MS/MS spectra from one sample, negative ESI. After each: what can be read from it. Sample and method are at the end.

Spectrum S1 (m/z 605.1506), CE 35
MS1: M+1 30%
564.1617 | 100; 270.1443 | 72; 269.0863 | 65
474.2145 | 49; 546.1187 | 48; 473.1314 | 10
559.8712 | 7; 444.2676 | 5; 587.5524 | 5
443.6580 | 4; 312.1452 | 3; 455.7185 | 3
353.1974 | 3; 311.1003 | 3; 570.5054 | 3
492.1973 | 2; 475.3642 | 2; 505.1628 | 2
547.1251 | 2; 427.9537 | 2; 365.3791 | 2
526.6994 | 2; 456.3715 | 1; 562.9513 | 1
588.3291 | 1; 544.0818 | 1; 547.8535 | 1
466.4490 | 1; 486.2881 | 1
Ion formula C28H29O15-; adduct and structure open. A better scan would help confirm this. Some main peaks are unassigned, so the spectrum may be mixed. Observed at 84.6 min.

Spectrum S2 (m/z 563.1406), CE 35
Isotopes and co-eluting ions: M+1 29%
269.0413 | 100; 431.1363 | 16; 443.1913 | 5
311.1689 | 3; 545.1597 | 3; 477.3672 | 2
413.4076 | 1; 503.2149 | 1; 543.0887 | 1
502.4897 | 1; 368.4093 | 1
Best ion formula, uncertain: C26H27O14-. A better scan would help confirm this. Observed at 85.0 min.

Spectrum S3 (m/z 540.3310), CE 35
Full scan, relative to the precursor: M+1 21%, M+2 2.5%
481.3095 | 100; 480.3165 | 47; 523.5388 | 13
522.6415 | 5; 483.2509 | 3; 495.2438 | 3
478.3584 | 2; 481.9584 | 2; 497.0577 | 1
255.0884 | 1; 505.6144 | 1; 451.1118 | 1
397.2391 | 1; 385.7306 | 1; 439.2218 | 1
Best ion formula, uncertain: C25H51NO9P-. Some main peaks are unassigned, so the spectrum may be mixed. Observed at 84.8 min.

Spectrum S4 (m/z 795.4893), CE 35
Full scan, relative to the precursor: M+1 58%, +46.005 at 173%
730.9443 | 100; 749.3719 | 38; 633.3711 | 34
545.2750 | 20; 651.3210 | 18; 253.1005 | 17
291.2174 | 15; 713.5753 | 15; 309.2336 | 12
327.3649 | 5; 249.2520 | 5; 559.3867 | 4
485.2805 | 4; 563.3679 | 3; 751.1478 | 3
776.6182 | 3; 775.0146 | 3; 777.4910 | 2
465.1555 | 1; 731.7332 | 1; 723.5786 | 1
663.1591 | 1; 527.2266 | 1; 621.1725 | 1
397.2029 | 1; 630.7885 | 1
Best ion formula, uncertain: C43H71O13-. A better scan would help confirm this. Some main peaks are unassigned, so the spectrum may be mixed. Observed at 85.4 min.

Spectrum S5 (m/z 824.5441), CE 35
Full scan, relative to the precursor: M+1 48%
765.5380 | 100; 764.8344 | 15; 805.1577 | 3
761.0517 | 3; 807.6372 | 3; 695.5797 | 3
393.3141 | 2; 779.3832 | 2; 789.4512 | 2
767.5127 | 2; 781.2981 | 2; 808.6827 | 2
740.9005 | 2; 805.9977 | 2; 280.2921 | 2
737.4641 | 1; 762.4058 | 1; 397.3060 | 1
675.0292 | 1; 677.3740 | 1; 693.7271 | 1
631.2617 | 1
Best ion formula, uncertain: C45H79NO10P-. Observed at 84.8 min.

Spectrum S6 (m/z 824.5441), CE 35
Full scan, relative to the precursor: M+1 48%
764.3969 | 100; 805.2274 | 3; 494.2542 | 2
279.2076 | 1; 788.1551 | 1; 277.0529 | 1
Best ion formula, uncertain: C45H79NO10P-. Some main peaks are unassigned, so the spectrum may be mixed. Observed at 84.8 min.

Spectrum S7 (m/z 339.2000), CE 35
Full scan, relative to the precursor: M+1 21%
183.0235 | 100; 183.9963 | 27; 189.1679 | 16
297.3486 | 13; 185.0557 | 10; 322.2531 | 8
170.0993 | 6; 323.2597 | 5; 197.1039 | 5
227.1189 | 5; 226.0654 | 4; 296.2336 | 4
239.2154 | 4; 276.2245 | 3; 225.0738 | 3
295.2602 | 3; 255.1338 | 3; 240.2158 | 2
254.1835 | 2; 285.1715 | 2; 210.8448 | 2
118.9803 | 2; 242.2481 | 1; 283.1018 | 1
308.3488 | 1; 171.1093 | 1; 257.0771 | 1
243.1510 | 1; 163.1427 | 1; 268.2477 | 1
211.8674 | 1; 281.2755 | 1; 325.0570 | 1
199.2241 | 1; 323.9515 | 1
Tentative formulas, best first: C19H31O3S- (score 0.09, explains 25%). Observed at 84.5 min.

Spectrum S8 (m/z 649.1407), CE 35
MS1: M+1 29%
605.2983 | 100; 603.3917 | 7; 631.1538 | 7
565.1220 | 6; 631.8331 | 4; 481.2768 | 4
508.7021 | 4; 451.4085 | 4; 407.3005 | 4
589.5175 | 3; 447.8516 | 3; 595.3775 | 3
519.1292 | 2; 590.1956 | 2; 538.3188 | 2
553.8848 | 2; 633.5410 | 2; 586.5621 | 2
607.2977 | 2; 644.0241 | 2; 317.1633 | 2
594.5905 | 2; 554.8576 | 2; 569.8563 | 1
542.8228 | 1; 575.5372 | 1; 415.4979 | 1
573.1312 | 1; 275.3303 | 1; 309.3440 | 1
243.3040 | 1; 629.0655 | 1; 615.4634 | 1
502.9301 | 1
Best ion formula, uncertain: C29H29O17-. A better scan would help confirm this. Some main peaks are unassigned, so the spectrum may be mixed. Observed at 85.2 min.

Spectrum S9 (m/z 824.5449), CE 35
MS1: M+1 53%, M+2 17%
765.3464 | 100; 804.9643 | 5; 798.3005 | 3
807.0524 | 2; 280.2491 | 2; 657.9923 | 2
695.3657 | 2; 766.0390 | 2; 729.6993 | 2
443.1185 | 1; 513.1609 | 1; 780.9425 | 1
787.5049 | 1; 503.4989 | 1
Best ion formula, uncertain: C45H79NO10P-. Some main peaks are unassigned, so the spectrum may be mixed. Observed at 85.4 min.

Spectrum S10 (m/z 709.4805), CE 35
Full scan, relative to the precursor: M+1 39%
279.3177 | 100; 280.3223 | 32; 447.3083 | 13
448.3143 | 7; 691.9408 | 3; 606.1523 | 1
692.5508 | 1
Best ion formula, uncertain: C40H70O8P-. A better scan would help confirm this. Some main peaks are unassigned, so the spectrum may be mixed. Observed at 85.3 min.

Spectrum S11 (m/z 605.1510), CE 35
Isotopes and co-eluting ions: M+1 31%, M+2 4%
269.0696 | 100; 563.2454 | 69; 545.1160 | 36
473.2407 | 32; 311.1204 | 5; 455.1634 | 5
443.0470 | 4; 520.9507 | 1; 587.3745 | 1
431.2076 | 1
Best ion formula, uncertain: C28H29O15-. A better scan would help confirm this. Some main peaks are unassigned, so the spectrum may be mixed. Observed at 84.9 min.

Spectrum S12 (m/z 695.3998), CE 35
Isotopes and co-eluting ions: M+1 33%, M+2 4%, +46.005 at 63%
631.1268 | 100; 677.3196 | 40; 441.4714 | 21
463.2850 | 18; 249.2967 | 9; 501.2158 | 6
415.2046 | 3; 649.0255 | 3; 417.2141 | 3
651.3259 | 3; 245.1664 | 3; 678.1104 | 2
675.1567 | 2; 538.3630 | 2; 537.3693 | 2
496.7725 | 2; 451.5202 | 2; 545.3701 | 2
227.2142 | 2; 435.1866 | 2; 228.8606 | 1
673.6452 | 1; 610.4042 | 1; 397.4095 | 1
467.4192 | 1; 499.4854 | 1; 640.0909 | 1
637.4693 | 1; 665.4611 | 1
Best ion formula, uncertain: C37H59O12-. This ion alone may not settle the call. Some main peaks are unassigned, so the spectrum may be mixed. Observed at 85.1 min.

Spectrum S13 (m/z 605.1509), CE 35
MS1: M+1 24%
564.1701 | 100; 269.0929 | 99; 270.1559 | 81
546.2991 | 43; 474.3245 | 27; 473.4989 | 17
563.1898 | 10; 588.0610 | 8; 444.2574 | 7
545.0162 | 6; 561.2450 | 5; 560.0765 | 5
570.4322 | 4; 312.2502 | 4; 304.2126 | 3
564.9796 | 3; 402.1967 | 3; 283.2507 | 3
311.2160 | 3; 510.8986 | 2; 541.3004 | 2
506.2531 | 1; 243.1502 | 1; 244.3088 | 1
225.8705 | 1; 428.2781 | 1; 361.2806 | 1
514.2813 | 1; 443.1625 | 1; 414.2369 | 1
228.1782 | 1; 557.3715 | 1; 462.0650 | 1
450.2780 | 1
Best ion formula, uncertain: C28H29O15-. A better scan would help confirm this. Some main peaks are unassigned, so the spectrum may be mixed. Observed at 85.3 min.

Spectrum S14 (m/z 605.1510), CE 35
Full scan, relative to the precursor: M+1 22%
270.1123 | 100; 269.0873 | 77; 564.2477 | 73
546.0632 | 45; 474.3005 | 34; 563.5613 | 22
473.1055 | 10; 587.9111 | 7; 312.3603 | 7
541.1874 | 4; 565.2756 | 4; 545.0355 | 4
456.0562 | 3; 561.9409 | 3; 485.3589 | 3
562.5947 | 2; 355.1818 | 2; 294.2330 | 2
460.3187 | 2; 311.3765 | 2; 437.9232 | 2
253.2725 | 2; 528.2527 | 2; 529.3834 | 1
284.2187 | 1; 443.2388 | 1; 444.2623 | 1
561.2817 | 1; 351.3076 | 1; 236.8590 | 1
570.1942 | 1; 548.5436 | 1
Best ion formula, uncertain: C28H29O15-. Observed at 84.7 min.

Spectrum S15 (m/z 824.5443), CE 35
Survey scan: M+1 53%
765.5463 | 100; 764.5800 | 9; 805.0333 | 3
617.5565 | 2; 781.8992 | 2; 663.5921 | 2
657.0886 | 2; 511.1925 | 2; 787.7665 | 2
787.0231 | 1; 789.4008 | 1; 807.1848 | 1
A weak lead: PE 38:5, C43H76NO8P, [M+CH3COO]-. A better scan would help confirm this. (p = 0.67). Observed at 84.8 min.
Peak assignments: 765.5463 C44H78O8P- (CHNO2 lost)

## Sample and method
Listed for the study as a whole: Petroselinum crispum, blank sample
MS platform: LTQ-FT (Thermo Fisher Scientific)
Sample: cultivar: Paramount; tissue: shoot; treatment: greenhouse grown; organism: Petroselinum crispum
Data set: LC-MS analysis of parsley
